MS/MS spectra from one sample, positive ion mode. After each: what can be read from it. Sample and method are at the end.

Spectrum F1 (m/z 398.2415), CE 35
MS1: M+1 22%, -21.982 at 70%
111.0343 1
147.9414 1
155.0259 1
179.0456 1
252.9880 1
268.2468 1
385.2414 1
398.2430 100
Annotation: Ion formula C21H33N3NaO3+; adduct and structure open. This ion alone may not settle the call. Retention time: 9.9 min.

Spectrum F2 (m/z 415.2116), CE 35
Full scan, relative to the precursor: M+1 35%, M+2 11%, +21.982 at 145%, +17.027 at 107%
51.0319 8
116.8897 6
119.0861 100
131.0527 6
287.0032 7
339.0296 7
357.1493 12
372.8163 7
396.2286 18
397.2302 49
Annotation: Ion formula probably C24H31O6+. (p = 0.71). Retention time: 9.8 min.
Structure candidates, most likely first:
Schizandrin, COc1cc2c(c(OC)c1OC)-c1c(cc(OC)c(OC)c1OC)CC(C)(O)C(C)C2 as [M+H-H2O]+ (0.30)
Dimethyldibenzylidene sorbitol, Cc1ccc(C2OC3COC(c4ccc(C)c(C)c4)OC3C(C(O)CO)O2)cc1C as [M+H]+ (0.07)
something else (0.63)

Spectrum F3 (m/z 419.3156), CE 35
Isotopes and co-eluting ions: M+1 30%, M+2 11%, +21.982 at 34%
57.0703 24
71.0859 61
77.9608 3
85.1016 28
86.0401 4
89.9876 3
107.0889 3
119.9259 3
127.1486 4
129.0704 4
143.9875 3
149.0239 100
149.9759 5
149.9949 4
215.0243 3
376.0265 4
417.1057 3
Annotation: Ranked ion formulas (unconfirmed): C26H43O4+ (65% of fragment height). The first would be C26H42O4 as [M+H]+. If C26H43O4+: fragment formulas: 149.0239 C8H5O3+, 85.1016 C6H13+, 71.0859 C5H11+, 57.0703 C4H9+. Retention time: 9.9 min.

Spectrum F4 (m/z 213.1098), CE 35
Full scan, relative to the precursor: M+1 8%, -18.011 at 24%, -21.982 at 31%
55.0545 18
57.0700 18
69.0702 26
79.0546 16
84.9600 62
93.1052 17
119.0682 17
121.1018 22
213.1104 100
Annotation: Likely formula C9H18O4 ([M+Na]+, ion C9H18NaO4+). This ion alone may not settle the call. (p = 0.88). Retention time: 9.8 min.

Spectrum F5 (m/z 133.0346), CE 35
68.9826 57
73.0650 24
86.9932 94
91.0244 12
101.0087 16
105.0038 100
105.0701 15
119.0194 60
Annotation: Likely magnesium adduct ion: MgC3H9O4+. (p = 0.97) The spectrum may be mixed. Retention time: 9.8 min.

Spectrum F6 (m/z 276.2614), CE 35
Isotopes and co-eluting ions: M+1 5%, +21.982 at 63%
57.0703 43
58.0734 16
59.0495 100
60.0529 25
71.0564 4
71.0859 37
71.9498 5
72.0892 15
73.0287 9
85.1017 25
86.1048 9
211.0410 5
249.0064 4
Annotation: Likely formula C16H34O3 ([M+H]+, ion C16H35O3+). What was isolated is the M+1 isotope of that ion. (p = 0.92). Retention time: 9.9 min.

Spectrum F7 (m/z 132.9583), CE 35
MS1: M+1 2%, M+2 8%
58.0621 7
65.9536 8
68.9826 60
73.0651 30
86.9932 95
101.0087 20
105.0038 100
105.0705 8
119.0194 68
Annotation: No annotation. Retention time: 9.9 min.

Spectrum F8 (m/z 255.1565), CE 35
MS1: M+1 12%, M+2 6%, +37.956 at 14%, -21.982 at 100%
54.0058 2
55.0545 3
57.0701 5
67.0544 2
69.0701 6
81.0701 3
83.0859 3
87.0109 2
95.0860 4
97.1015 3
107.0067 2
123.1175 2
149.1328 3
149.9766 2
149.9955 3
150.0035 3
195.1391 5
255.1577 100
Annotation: Ion formula probably C12H24NaO4+. This ion alone may not settle the call. (p = 0.84). Retention time: 9.9 min.

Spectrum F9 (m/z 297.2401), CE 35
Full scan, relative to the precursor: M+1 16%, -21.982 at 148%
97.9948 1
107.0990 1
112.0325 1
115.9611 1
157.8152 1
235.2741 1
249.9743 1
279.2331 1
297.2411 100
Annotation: Ion formula C16H34NaO3+; adduct and structure open. This ion alone may not settle the call. Retention time: 9.8 min.

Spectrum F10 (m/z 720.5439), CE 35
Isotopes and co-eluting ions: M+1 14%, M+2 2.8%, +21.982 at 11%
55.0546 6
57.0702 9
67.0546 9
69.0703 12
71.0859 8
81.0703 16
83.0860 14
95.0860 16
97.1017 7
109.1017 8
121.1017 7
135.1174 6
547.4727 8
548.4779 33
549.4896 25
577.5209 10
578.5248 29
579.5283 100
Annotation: Mass differences fit C2H8NO4P to 579.5283. By mass alone: 109.1017 C8H13+, 95.0860 C7H11+, 83.0860 C6H11+, 81.0703 C6H9+, 71.0859 C5H11+, 69.0703 C5H9+, 67.0546 C5H7+, 57.0702 C4H9+. Retention time: 9.9 min.

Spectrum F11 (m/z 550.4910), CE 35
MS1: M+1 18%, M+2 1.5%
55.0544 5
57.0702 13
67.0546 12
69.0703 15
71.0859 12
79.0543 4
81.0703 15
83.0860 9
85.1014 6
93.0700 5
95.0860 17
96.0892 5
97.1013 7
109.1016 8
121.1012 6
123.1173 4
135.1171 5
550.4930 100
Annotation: Ion formula probably C35H65O4+. Retention time: 9.8 min.

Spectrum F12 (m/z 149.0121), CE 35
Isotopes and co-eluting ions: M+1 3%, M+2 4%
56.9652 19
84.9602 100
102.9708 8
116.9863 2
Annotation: Likely calcium adduct ion: CaC3H9O4+. (p = 0.96). Retention time: 9.9 min.

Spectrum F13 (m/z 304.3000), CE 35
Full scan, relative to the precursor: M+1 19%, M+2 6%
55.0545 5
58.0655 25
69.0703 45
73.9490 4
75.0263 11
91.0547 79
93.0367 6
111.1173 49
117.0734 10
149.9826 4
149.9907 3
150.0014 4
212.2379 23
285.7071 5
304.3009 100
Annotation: Ion formula C21H38N+; adduct and structure open. A better scan would help confirm this. (p = 0.96). Retention time: 9.8 min.
Structure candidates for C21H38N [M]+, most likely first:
Benzododecinium, CCCCCCCCCCCC[N+](C)(C)Cc1ccccc1 (0.30)
something else (0.70)

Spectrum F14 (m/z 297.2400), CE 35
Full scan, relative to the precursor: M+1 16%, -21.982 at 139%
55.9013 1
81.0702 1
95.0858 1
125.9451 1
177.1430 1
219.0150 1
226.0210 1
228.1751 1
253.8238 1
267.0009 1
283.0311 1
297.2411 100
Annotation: Ion formula C16H34NaO3+; adduct and structure open. This ion alone may not settle the call. Retention time: 9.9 min.

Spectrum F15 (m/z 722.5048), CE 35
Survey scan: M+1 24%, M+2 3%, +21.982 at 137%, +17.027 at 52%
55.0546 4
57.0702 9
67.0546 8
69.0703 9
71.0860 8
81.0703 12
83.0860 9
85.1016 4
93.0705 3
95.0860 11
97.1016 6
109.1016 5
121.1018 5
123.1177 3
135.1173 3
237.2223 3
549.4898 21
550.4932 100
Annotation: Ion formula C38H74O10P+; adduct and structure open. What was isolated is the M+1 isotope of that ion. Retention time: 9.9 min.

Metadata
Species: Vibrio cholerae
Mass spectrometer: Thermo Fusion Orbitrap
Method: rp pos
Material: bacterial cells
Strain: N16961 background
Sample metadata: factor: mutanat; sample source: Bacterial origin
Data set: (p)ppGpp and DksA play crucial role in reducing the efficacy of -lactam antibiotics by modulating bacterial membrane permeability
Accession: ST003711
